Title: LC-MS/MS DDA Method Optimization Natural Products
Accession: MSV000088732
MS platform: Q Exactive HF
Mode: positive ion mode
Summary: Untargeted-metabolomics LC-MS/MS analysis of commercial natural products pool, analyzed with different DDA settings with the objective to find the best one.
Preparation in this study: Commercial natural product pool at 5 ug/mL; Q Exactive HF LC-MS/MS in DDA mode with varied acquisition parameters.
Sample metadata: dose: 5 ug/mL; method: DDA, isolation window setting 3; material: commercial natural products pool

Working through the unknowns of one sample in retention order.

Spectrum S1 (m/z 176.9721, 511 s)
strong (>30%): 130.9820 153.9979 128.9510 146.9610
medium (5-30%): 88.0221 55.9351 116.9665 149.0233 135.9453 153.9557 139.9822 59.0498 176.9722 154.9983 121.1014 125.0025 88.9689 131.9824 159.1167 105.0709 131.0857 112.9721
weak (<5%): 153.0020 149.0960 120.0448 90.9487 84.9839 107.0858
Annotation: Likely inorganic or metal-containing ion. Confidence 0.80.

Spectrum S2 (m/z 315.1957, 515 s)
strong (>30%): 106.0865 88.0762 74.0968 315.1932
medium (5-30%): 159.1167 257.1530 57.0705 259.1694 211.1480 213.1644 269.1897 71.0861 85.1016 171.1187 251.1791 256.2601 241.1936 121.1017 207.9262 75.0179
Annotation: Best ion formula, uncertain: C20H27O3+.

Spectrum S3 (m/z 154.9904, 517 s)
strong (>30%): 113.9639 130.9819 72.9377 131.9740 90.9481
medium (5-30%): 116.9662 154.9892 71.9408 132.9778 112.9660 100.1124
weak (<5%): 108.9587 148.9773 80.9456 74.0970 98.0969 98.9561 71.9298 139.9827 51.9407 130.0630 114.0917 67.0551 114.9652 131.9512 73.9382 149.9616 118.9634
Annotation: Likely inorganic or metal-containing ion. Confidence 0.80.
